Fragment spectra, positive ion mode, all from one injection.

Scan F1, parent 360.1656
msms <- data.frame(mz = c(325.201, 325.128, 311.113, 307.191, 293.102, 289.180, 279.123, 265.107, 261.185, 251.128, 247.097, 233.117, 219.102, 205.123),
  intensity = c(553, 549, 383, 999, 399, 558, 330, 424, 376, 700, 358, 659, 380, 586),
  ion = c(NA, "C16H21O7+ loss of H2O + NH3", "C15H19O7+ loss of CH7NO", NA, "C15H17O6+ loss of CH9NO2", NA, "C15H19O5+ loss of CH7NO3", "C14H17O5+ loss of C2H9NO3", NA, "C14H19O4+ loss of C2H7NO4", "C14H15O4+ loss of C2H11NO4", "C14H17O3+ loss of C2H9NO5", "C13H15O3+ loss of C3H11NO5", "C13H17O2+ loss of C3H9NO6"))
Interpretation: C16H26NO8+; most likely C16H22O8 as [M+NH4]+. No structure assigned. It comes off at 319 s.

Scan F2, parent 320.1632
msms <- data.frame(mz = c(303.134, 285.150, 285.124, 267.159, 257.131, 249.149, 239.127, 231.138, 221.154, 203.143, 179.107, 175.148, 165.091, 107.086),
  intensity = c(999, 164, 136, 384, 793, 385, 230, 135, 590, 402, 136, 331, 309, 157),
  ion = c(NA, "C15H24ClNO2+•", NA, NA, "C14H22ClO2+ loss of CH5NO2", NA, NA, NA, "C14H21O2+ loss of CH6ClNO2", "C14H19O+ loss of CH8ClNO3", NA, "C13H19+ loss of C2H8ClNO4", "C10H13O2+ loss of C5H14ClNO2", "C8H11+"))
Interpretation: Composition C15H27ClNO4+; not identified further. It comes off at 549 s.

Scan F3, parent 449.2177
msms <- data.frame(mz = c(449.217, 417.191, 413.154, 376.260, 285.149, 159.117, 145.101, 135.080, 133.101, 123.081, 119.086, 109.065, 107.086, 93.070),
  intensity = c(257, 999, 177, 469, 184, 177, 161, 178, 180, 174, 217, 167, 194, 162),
  ion = c("C24H33O8+ precursor", "C23H29O7+ loss of CH4O", NA, NA, "C18H21O3+ loss of C6H12O5", "C12H15+", "C11H13+", "C9H11O+", "C10H13+", "C8H11O+", "C9H11+", "C7H9O+", "C8H11+", "C7H9+"))
Interpretation: C24H33O8+; most likely C24H32O8 as [M+H]+. No structure assigned. It comes off at 560 s.

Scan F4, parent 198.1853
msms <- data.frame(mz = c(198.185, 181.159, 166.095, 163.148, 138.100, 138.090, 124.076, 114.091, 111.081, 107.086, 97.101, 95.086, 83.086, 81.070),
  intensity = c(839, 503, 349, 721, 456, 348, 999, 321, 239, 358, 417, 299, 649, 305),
  ion = c("C12H24NO+ precursor", "C12H21O+ loss of NH3", NA, "C12H19+ loss of H2O + NH3", NA, NA, NA, "C6H12NO+ loss of C6H12", "C7H11O+ loss of C5H13N", "C8H11+ loss of C4H13NO", "C7H13+ loss of C5H11NO", "C7H11+ loss of C5H13NO", "C6H11+ loss of C6H13NO", "C6H9+ loss of C6H15NO"))
Interpretation: Composition C12H24NO+; not identified further. It comes off at 399 s.

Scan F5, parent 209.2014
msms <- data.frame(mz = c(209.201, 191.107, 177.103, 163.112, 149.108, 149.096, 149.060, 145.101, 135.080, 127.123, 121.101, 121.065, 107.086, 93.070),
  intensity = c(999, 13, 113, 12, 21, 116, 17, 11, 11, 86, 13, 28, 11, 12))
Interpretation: Best ion formula, uncertain: C13H25N2+. This spectrum alone may not be enough to confirm it. It comes off at 321 s.

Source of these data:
Source given for the study: Ocean Environmental Samples
MS platform: Q Exactive
Study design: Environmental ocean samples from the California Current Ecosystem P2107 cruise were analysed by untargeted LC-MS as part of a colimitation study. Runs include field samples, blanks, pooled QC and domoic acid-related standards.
Method: Q Exactive
Project: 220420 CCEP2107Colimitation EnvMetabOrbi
